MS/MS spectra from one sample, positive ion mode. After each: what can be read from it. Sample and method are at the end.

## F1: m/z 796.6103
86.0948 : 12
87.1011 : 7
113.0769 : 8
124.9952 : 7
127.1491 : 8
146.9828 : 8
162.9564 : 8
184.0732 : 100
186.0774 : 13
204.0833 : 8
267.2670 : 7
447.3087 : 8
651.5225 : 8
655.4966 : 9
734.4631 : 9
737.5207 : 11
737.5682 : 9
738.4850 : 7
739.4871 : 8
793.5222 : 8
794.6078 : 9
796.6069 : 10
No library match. No formula scored well. Fragments with one fitting formula: 127.1491 C9H19+, 86.0948 C5H12N+. RT = 9.3 min

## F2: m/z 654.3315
83.0511 : 5
147.1147 : 8
172.1390 : 5
240.0446 : 5
337.0255 : 9
393.0877 : 20
394.0812 : 7 (C14H22NO8P2+)
399.0836 : 5
411.0897 : 5
416.3459 : 5
449.1457 : 7 (C19H31O8P2+)
469.1211 : 5
525.1047 : 6
525.1807 : 42 (C25H35O8P2+)
526.1885 : 7
581.2423 : 100 (C29H43O8P2+ (loss of C4H11N))
582.2447 : 34
637.3068 : 75 (C33H51O8P2+ (loss of NH3))
638.3102 : 28
639.3093 : 15
640.2975 : 5
641.7980 : 5
Best ion formula, uncertain: C33H54NO8P2+. The call may need more than this one scan. RT = 8.7 min

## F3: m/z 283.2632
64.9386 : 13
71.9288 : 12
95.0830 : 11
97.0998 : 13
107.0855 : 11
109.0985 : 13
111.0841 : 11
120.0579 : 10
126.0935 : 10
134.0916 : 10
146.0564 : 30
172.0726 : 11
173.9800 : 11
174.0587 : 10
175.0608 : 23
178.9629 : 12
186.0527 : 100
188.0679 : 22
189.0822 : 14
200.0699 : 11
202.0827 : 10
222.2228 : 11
Best ion formula, uncertain: C18H35O2+. Much of the strong signal is not assigned to this ion. RT = 9.0 min

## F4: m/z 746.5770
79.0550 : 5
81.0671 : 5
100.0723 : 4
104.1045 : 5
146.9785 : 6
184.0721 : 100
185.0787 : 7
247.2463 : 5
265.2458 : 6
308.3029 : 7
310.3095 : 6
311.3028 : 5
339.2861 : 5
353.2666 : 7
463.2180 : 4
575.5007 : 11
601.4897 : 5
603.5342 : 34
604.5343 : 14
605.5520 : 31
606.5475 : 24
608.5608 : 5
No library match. No formula scored well. Neutral losses: C2H8NO4P to 605.5520. Fragments with one fitting formula: 79.0550 C6H7+. RT = 8.4 min

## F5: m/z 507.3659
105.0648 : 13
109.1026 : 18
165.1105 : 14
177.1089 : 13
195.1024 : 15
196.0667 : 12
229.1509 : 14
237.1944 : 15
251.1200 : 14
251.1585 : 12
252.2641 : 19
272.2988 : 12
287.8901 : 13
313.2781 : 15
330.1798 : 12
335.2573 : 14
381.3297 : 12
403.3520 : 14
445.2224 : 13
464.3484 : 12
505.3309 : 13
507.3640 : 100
Best ion formula, uncertain: C28H52NaO6+. The call may need more than this one scan. Much of the strong signal is not assigned to this ion. RT = 9.7 min

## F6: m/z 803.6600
53.0008 : 7 (C3HO+)
57.0585 : 9
77.9172 : 7
86.0966 : 7 (C5H12N+)
128.9667 : 7
142.0321 : 7
146.9808 : 7
162.1328 : 6
175.1512 : 8
184.0739 : 100
185.0782 : 18
292.1042 : 8
324.3216 : 8
354.2694 : 7
361.2779 : 7
381.2348 : 9
531.3357 : 10
534.0425 : 7
577.6040 : 9 (C38H77N2O+)
644.9285 : 7
661.6174 : 10
749.5079 : 10
Best ion formula, uncertain: C45H92N2O7P+. RT = 8.2 min

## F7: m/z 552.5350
93.0719 : 10
170.9905 : 9
186.0872 : 11
198.2126 : 10
215.1705 : 9
223.0649 : 10
250.2579 : 10
252.2689 : 15 (C17H34N+)
253.1530 : 9
253.2732 : 9
264.2662 : 100 (C18H34N+)
264.3046 : 10
265.2732 : 23
270.2750 : 12
302.3126 : 12
313.3294 : 10
333.2784 : 12
355.3589 : 10 (C23H47O2+)
377.3981 : 11
411.3816 : 15 (C26H51O3+)
549.3719 : 9
550.6290 : 9
Likely formula C35H69NO3 ([M+H]+, ion C35H70NO3+). Class: Sphingolipids. RT = 9.2 min

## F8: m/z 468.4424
51.0764 : 11
64.8826 : 10
84.0797 : 8 (C5H10N+)
85.0607 : 16
102.0903 : 35 (C5H12NO+)
109.0986 : 13
186.9482 : 9
218.0762 : 10
267.2696 : 18 (C18H35O+)
279.9123 : 8
282.1416 : 9
311.2955 : 48 (C20H39O2+)
312.2983 : 26
328.3219 : 30 (C20H42NO2+)
329.3178 : 15
335.2889 : 8
368.3543 : 100 (C23H46NO2+)
369.3551 : 57
398.3377 : 8
412.3283 : 8
412.3749 : 11 (C25H50NO3+ (loss of C4H8))
468.4451 : 34 (precursor)
Best ion formula, uncertain: C29H58NO3+. RT = 8.3 min

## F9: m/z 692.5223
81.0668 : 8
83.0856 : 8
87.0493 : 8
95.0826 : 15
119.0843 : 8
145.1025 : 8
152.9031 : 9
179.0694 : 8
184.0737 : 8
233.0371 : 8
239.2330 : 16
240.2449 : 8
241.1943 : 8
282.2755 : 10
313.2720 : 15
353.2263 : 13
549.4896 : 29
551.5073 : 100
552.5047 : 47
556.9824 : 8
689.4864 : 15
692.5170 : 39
Ion formula C37H75NO8P+; adduct and structure open. RT = 9.6 min

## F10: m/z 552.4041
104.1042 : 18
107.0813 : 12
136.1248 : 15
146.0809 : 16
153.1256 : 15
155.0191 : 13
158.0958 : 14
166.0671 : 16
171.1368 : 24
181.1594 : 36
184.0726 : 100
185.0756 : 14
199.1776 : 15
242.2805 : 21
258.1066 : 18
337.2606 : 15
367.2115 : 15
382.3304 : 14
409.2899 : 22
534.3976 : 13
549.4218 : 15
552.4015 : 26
Best ion formula, uncertain: C28H59NO7P+. RT = 8.2 min

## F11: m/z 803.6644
104.1042 : 3
124.9969 : 7 (C4HN2O3+)
130.0459 : 4
140.1409 : 3
145.0999 : 3
167.0522 : 3
167.1087 : 3
168.0372 : 5
180.0387 : 3
184.0735 : 100
185.0777 : 11
221.1188 : 3
265.2659 : 3
621.5992 : 3
625.5228 : 3
659.2839 : 15
661.6141 : 3
662.6011 : 4
740.5312 : 3
749.5107 : 4
760.5770 : 3
803.6653 : 5 (precursor)
Best ion formula, uncertain: C45H92N2O7P+. Class: Glycerophospholipids. RT = 8.7 min

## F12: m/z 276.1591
105.0719 : 22
115.0535 : 11 (C9H7+)
117.0705 : 18 (C9H9+)
146.0600 : 33 (C9H8NO+)
146.0821 : 11
147.0674 : 24
163.0606 : 12
165.0669 : 12
174.0536 : 26 (C10H8NO2+)
175.0631 : 100
176.0668 : 35
179.0851 : 15 (C14H11+ (loss of C2H11NO3))
179.1250 : 12
186.0765 : 13
188.0707 : 57 (C11H10NO2+ (loss of C5H12O))
189.0725 : 15
190.0812 : 11
191.0865 : 14 (C15H11+ (loss of CH11NO3))
202.0854 : 33 (C12H12NO2+ (loss of C4H10O))
203.0840 : 21
218.1094 : 11
274.1790 : 44
Likely formula C16H21NO3 ([M+H]+, ion C16H22NO3+). RT = 10.1 min.
Structure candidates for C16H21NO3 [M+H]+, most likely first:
- 3-hydroxy-2-(7-hydroxyheptyl)-1H-quinolin-4-one, OCCCCCCCc1nc2ccccc2c(O)c1O (in silico) 0.08
- CCCC(O)CCCc1nc2ccccc2c(O)c1O (in silico) 0.06
- not listed 0.86

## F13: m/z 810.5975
97.0666 : 7
99.0785 : 7
146.9828 : 32 (C4H4O4P+)
180.1377 : 7 (C11H18NO+)
184.0741 : 100
185.0766 : 19
193.1744 : 8
207.9974 : 15
233.1706 : 7
264.2687 : 12 (C18H34N+)
362.2615 : 7
435.3126 : 7
485.2990 : 7 (C26H46O6P+)
606.5678 : 7
625.5187 : 21
627.5322 : 13 (C41H71O4+)
725.5437 : 7 (C42H78O7P+ (loss of C4H7NO))
749.5018 : 7
751.5181 : 31 (C43H76O8P+ (loss of C3H9N))
752.5158 : 15 (C42H75NO8P+ (loss of C4H10))
808.5818 : 23
810.5941 : 10 (precursor)
Likely formula C46H84NO8P ([M+H]+, ion C46H85NO8P+). Class: Glycerophospholipids. RT = 10.3 min

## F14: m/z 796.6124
86.0266 : 11
98.9795 : 8
104.1052 : 7
111.1155 : 8 (C8H15+)
124.9976 : 7
140.0694 : 7 (C7H10NO2+)
157.1450 : 8
184.0746 : 100
199.0758 : 14 (C13H11O2+)
204.0825 : 7
216.0990 : 12
269.1686 : 9
605.5381 : 12
631.5759 : 10
651.5844 : 8
655.5686 : 10
657.5726 : 9
659.5924 : 12
726.5393 : 13 (C39H78NNaO7P+ (loss of C5H10))
736.5071 : 9
760.6047 : 8
784.5891 : 8
Best ion formula, uncertain: C44H88NNaO7P+. Another ion of the same compound would help confirm this. RT = 8.3 min

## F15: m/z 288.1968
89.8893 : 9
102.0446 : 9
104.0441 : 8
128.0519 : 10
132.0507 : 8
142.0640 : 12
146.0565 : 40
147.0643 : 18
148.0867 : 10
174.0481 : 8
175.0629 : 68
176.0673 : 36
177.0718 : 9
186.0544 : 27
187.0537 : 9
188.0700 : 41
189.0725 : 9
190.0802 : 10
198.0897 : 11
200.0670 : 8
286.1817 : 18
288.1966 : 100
Best ion formula, uncertain: C18H26NO2+. RT = 8.5 min

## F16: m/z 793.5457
100.8674 : 11
139.0748 : 13 (C8H11O2+)
164.0099 : 17 (C4H7NO4P+)
184.0737 : 100
185.0747 : 20
186.0764 : 11
189.1152 : 12
227.1244 : 11
542.4901 : 11 (C36H64NO2+)
552.4969 : 16 (C34H66NO4+)
605.5558 : 21
606.5580 : 27 (C42H72NO+)
607.5675 : 11
611.4917 : 12
648.6202 : 12
652.5308 : 10 (C42H70NO4+)
666.4836 : 18 (C38H69NO6P+)
725.5599 : 15
726.5576 : 14
727.5532 : 10
735.5138 : 15
738.4664 : 12
Best ion formula, uncertain: C44H78N2O8P+. This scan alone may not settle the call. RT = 9.9 min

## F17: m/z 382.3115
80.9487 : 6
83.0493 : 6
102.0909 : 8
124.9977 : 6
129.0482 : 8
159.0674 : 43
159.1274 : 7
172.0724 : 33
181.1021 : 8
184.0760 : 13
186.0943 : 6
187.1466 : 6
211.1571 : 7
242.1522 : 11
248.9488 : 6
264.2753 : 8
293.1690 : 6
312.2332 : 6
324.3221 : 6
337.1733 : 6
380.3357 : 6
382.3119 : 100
Ion formula C26H40NO+; adduct and structure open. This scan alone may not settle the call. RT = 8.8 min

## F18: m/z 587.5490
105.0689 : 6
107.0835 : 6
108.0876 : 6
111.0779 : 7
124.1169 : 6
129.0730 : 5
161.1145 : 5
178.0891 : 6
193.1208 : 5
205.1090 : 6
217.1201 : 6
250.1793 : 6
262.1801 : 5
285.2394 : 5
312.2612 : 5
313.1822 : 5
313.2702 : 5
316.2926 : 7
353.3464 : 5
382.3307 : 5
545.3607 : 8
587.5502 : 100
Best ion formula, uncertain: C36H72N2NaO2+. Another ion of the same compound would help confirm this. RT = 10.3 min

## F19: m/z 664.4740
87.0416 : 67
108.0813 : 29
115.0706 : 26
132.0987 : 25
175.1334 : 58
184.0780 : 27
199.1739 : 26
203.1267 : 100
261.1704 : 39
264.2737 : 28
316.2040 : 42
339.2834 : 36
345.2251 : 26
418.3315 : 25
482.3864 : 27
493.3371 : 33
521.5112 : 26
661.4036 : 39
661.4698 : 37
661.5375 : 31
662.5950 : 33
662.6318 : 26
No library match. No formula scored well. Fragments with one fitting formula: 108.0813 C7H10N+. RT = 9.6 min

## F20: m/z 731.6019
80.9020 : 5
87.0417 : 10
88.0499 : 4
135.1247 : 4
146.9798 : 7
170.0795 : 5 (C8H12NO3+)
180.0520 : 5
184.0724 : 100
185.0753 : 10
275.2092 : 5 (C17H27N2O+)
307.2984 : 11 (C21H39O+)
337.2769 : 5
339.2892 : 12
341.3110 : 5
450.4086 : 5
454.2939 : 5
544.5094 : 7
587.4467 : 5 (C33H64O6P+)
589.5144 : 12
590.5212 : 5
669.5004 : 4
729.5886 : 5
Best ion formula, uncertain: C41H84N2O6P+. Class: Sphingolipids. RT = 9.2 min

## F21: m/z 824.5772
86.0929 : 8
120.9635 : 8
184.0726 : 100
185.0810 : 9 (C9H13O4+)
204.0851 : 9 (C8H14NO5+)
235.1626 : 9
305.9735 : 8
356.2215 : 11
377.0469 : 8
637.5894 : 9 (C44H77O2+)
640.5844 : 8 (C39H78NO5+)
641.5175 : 21
642.5188 : 8
645.6405 : 8
741.5753 : 14 (C43H82O7P+ (loss of C3HNO2))
762.4969 : 18
763.4732 : 15
763.6137 : 9
765.4979 : 11 (C43H74O9P+ (loss of C3H9N))
766.5107 : 11
822.6541 : 15
824.5807 : 18 (precursor)
Likely the lipid PC 38:5;O (C46H82NO9P, [M+H]+). RT = 9.1 min

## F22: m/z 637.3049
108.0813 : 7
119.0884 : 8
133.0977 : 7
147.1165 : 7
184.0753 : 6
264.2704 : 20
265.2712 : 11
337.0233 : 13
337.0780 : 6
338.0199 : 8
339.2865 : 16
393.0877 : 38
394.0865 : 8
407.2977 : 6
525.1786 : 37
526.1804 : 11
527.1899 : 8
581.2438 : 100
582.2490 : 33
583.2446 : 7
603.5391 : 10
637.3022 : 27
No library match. No formula scored well. Neutral losses: C4H8 to 581.2438. Fragments with one fitting formula: 147.1165 C11H15+, 108.0813 C7H10N+. RT = 8.7 min

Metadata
Source given for the study: Homo sapiens
MS platform: maXis
Preparation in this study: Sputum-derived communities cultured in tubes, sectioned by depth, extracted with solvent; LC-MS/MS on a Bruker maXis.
Material: sputum culture section
Data set: 3D WinCF Tubes
